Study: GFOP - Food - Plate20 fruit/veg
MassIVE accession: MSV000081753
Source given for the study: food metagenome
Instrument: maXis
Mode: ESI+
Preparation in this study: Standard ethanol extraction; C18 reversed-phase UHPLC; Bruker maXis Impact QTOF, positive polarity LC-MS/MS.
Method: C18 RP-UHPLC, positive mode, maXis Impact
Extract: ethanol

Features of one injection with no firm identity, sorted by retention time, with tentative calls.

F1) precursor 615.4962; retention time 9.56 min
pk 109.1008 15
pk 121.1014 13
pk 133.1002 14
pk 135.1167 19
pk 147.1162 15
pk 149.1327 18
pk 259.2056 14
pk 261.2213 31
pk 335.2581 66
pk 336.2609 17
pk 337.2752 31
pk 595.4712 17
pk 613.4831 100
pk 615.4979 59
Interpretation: The ion is C39H67O5+. Class: Glycerolipids.
Peak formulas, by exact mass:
  615.4979 C39H67O5+ precursor
  335.2581 C21H35O3+
  261.2213 C18H29O+
  259.2056 C18H27O+
  149.1327 C11H17+
  147.1162 C11H15+
  135.1167 C10H15+
  133.1002 C10H13+
  121.1014 C9H13+
  109.1008 C8H13+

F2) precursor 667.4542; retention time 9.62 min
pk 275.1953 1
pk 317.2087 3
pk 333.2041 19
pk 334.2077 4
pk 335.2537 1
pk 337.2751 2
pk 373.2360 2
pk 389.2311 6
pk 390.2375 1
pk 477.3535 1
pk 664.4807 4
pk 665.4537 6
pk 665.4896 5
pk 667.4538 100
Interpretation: Best ion formula, uncertain: C39H64NaO7+.
Peak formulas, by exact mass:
  667.4538 C39H64NaO7+ precursor
  477.3535 C27H50NaO5+ (C12H14O2 lost)
  333.2041 C18H30NaO4+
  317.2087 C18H30NaO3+
Chance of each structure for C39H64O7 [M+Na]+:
  9% DG(9D3/9D3/0:0), CCCc1oc(CCCCCCCCC(=O)OCC(CO)OC(=O)CCCCCCCCc2oc(CCC)c(C)c2C)c(C)c1C
  91% something else

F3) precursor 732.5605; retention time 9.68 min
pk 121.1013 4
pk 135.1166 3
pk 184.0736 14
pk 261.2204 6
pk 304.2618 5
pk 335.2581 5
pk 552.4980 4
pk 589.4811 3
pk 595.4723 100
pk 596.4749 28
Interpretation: The ion is C40H78NO10+.

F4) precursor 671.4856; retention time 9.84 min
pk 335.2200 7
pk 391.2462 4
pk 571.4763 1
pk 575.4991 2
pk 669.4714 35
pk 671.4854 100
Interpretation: Best ion formula, uncertain: C39H68NaO7+. This spectrum alone may not be enough to confirm it.

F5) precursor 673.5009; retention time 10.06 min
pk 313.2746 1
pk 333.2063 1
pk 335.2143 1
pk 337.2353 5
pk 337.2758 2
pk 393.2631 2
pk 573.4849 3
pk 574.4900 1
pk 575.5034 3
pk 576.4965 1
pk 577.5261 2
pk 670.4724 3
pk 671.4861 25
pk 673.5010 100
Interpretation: Best ion formula, uncertain: C39H70NaO7+.

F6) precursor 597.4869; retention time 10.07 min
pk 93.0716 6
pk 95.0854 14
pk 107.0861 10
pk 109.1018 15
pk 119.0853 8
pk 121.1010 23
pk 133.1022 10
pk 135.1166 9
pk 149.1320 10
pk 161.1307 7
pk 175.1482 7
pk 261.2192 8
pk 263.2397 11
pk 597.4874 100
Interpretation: Best ion formula, uncertain: C39H65O4+.
Peak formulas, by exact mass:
  597.4874 C39H65O4+ precursor
  175.1482 C13H19+
  149.1320 C11H17+
  135.1166 C10H15+
  121.1010 C9H13+
  119.0853 C9H11+
  109.1018 C8H13+
  107.0861 C8H11+
  95.0854 C7H11+

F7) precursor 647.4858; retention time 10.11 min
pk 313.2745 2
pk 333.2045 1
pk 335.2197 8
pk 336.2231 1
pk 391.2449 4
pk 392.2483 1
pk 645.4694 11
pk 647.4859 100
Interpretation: C37H68NaO7+; most likely C37H68O7 as [M+Na]+. No structure assigned.
Peak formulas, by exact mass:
  647.4859 C37H68NaO7+ precursor
  391.2449 C21H36NaO5+
  335.2197 C18H32NaO4+
  333.2045 C18H30NaO4+
  313.2745 C19H37O3+

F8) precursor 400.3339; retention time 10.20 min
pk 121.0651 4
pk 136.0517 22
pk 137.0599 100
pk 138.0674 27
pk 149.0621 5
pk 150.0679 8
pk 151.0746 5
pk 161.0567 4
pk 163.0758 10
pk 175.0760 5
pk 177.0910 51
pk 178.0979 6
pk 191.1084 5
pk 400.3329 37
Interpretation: Fragments with one fitting formula: 137.0599 C8H9O2+. Formula candidates: C23H47NO2P+ (67% of fragment height).

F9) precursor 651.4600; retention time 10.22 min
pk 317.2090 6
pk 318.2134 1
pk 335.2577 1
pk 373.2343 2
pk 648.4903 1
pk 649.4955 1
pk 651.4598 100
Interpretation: C39H64NaO6+; most likely C39H64O6 as [M+Na]+. No structure assigned.
Peak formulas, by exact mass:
  651.4598 C39H64NaO6+ precursor
  373.2343 C21H34NaO4+
  335.2577 C21H35O3+
  317.2090 C18H30NaO3+

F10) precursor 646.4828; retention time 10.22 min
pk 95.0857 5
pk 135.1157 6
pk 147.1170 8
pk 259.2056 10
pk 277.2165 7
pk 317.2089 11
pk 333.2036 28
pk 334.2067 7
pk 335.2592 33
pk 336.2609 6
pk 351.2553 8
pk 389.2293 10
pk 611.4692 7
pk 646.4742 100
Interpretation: Fragments with one fitting formula: 147.1170 C11H15+, 95.0857 C7H11+.

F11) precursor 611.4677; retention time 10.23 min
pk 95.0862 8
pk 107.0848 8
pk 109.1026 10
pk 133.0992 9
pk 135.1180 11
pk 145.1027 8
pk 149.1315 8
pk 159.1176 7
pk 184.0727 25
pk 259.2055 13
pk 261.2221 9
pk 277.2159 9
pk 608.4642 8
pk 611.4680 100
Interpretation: No annotation.

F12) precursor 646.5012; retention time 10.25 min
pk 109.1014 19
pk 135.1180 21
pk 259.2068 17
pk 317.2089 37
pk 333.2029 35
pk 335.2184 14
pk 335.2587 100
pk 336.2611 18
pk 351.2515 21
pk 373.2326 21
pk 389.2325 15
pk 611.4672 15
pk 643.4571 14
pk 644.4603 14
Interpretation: Fragments with one fitting formula: 109.1014 C8H13+.

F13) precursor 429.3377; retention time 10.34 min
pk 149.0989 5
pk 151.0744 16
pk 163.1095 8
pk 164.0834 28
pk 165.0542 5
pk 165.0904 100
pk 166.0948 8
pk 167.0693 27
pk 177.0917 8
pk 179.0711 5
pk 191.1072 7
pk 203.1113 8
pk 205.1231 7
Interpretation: Best ion formula, uncertain: C28H45O3+.
Peak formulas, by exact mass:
  205.1231 C13H17O2+
  191.1072 C12H15O2+
  179.0711 C10H11O3+
  177.0917 C11H13O2+
  167.0693 C9H11O3+
  165.0904 C10H13O2+
  165.0542 C9H9O3+
  164.0834 C10H12O2+•
  151.0744 C9H11O2+

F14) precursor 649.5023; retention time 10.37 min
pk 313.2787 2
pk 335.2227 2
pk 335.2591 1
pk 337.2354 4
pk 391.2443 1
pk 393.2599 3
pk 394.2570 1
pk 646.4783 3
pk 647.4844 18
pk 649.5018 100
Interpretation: Best ion formula, uncertain: C37H70NaO7+.

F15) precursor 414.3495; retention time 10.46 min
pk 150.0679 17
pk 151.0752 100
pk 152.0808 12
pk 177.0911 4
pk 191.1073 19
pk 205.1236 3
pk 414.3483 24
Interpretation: Formula candidates: C24H49NO2P+ (70% of fragment height).

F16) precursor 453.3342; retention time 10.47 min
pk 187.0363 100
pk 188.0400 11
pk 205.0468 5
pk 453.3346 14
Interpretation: Best ion formula, uncertain: C28H46NaO3+.
Peak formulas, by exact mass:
  453.3346 C28H46NaO3+ precursor
  187.0363 C9H8NaO3+
Chance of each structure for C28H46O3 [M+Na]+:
  11% Cc1c(O)cc2c(c1C=O)OC(C)(CCCC(C)CCCC(C)CCCC(C)C)CC2
  10% Cc1cc(O)c(C=O)c2c1OC(C)(CCCC(C)CCCC(C)CCCC(C)C)CC2
  6% CC(=O)c1c(O)ccc2c1OC(C)(CCCC(C)CCCC(C)CCCC(C)C)CC2
  4% CC(=O)c1cc2c(cc1O)OC(C)(CCCC(C)CCCC(C)CCCC(C)C)CC2
  69% something else

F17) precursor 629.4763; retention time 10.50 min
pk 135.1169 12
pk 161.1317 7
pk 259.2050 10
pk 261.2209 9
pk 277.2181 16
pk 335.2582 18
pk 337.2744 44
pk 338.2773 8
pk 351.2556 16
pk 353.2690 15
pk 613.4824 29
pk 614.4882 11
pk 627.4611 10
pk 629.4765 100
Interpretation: Best ion formula, uncertain: C37H66NaO6+. This spectrum alone may not be enough to confirm it.
Peak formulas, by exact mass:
  629.4765 C37H66NaO6+ precursor
  353.2690 C21H37O4+
  337.2744 C21H37O3+
  335.2582 C21H35O3+
  261.2209 C18H29O+
  259.2050 C18H27O+
  161.1317 C12H17+
  135.1169 C10H15+

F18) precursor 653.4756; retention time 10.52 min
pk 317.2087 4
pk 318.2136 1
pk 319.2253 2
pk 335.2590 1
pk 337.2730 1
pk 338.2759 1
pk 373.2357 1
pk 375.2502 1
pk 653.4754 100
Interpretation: Best ion formula, uncertain: C39H66NaO6+.
Peak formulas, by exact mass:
  653.4754 C39H66NaO6+ precursor
  375.2502 C21H36NaO4+
  373.2357 C21H34NaO4+
  337.2730 C21H37O3+
  335.2590 C21H35O3+
  319.2253 C18H32NaO3+
  317.2087 C18H30NaO3+

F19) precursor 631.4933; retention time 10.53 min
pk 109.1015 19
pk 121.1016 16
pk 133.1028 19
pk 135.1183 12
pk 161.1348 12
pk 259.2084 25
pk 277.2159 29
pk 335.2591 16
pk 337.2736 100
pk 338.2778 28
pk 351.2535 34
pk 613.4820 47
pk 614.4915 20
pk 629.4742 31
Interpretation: Best ion formula, uncertain: C39H67O6+.
Peak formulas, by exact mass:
  614.4915 C39H66O5+•
  613.4820 C39H65O5+ (H2O lost)
  351.2535 C21H35O4+
  337.2736 C21H37O3+
  335.2591 C21H35O3+
  277.2159 C18H29O2+
  121.1016 C9H13+
  109.1015 C8H13+

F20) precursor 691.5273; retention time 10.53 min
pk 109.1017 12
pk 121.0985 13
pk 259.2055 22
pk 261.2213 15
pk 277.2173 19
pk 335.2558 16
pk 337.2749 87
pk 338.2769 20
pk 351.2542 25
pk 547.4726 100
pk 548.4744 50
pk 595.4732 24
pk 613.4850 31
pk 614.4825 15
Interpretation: Fragments with one fitting formula: 109.1017 C8H13+.

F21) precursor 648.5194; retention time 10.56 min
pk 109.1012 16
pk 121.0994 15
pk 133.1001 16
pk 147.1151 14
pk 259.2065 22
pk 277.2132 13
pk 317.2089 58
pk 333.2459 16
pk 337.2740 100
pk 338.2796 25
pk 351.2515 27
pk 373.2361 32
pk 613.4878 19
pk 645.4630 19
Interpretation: Best ion formula, uncertain: C39H70NO6+. This ion alone may not settle the call.

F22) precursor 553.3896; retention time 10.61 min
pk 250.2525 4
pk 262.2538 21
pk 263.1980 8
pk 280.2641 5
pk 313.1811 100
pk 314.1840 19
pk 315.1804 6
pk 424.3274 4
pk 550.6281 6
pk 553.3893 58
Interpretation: Best ion formula, uncertain: C30H58NaO5S+.
Peak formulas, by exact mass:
  553.3893 C30H58NaO5S+ precursor
  313.1811 C15H30NaO3S+
  263.1980 C15H28NaO2+
Chance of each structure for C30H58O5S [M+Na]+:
  37% Didodecyl 3,3'-sulphinylbispropionate, CCCCCCCCCCCCOC(=O)CC[S+]([O-])CCC(=O)OCCCCCCCCCCCC
  63% something else

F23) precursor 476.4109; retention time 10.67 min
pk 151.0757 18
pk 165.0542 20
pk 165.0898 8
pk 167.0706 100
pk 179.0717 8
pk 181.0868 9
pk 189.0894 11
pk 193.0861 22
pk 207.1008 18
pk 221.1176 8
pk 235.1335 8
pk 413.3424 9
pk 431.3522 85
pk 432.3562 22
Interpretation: Best ion formula, uncertain: C30H54NO3+. This spectrum alone may not be enough to confirm it.
Peak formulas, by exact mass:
  431.3522 C28H47O3+ (C2H7N lost)
  413.3424 C28H45O2+ (C2H9NO lost)
  235.1335 C14H19O3+
  221.1176 C13H17O3+
  207.1008 C12H15O3+
  193.0861 C11H13O3+
  181.0868 C10H13O3+
  167.0706 C9H11O3+
  165.0542 C9H9O3+
  151.0757 C9H11O2+

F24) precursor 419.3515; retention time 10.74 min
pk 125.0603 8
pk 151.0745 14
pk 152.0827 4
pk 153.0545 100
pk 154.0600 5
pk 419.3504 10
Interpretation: C27H47O3+; most likely C27H46O3 as [M+H]+. No structure assigned.
Peak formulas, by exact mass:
  419.3504 C27H47O3+ precursor
  153.0545 C8H9O3+
  151.0745 C9H11O2+
  125.0603 C7H9O2+
Chance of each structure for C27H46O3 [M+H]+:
  8% CCCCCCCCCCCCCCCCCCCCC1=CC(=O)C=C(OC)C1=O (in silico)
  4% COc1c(O)cc(O)cc1CCC(C)CCCC(C)CCCC(C)CCC=C(C)C
  88% something else

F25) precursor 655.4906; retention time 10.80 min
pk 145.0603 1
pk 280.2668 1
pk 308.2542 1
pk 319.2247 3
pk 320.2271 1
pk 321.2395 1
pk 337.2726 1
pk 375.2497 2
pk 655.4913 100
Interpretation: C39H68NaO6+; most likely C39H68O6 as [M+Na]+. No structure assigned.
Peak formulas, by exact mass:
  655.4913 C39H68NaO6+ precursor
  375.2497 C21H36NaO4+
  337.2726 C21H37O3+
  321.2395 C18H34NaO3+
  319.2247 C18H32NaO3+

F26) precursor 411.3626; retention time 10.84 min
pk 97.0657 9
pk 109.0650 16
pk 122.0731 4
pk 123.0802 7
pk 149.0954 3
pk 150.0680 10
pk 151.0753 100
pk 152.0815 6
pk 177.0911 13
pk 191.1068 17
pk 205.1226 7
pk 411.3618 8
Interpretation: Best ion formula, uncertain: C29H47O+. This ion alone may not settle the call. Some main peaks are unassigned, so the spectrum may be mixed.

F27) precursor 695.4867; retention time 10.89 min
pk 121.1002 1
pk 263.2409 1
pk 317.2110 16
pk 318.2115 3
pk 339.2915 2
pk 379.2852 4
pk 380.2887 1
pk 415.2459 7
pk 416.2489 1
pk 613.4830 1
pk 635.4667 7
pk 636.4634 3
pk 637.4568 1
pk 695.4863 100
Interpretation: Best ion formula, uncertain: C41H68NaO7+.
Peak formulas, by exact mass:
  695.4863 C41H68NaO7+ precursor
  613.4830 C39H65O5+ (C2H3NaO2 lost)
  415.2459 C23H36NaO5+
  379.2852 C23H39O4+
  317.2110 C20H29O3+
  121.1002 C9H13+
Chance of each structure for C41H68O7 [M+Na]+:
  8% CCCCCc1oc(CCCCCCCCC(=O)OC(CO)COC(=O)CCCCCCCCc2oc(CCC)c(C)c2C)c(C)c1C
  7% CCCc1oc(CCCCCCCCCCC(=O)OC(CO)COC(=O)CCCCCCCCc2oc(CCC)c(C)c2C)c(C)c1C
  85% something else

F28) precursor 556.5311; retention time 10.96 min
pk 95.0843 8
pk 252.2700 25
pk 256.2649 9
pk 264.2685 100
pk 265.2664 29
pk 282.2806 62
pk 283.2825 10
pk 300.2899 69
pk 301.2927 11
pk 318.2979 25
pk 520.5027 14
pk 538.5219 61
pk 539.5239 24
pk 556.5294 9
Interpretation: Best ion formula, uncertain: C34H70NO4+. This spectrum alone may not be enough to confirm it.

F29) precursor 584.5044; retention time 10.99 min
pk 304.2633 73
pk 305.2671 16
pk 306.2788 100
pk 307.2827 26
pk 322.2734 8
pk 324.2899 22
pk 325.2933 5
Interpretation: C38H66NO3+; most likely C38H65NO3 as [M+H]+. No structure assigned. Class: Fatty Acyls.
Peak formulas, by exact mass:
  324.2899 C20H38NO2+
  322.2734 C20H36NO2+
  306.2788 C20H36NO+
  304.2633 C20H34NO+
Chance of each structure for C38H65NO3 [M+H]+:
  11% CCC=CCC=CCC=CCCCCCCCC(=O)NCCOC(=O)CCCCCCCC=CCC=CCCCCC (in silico)
  89% something else
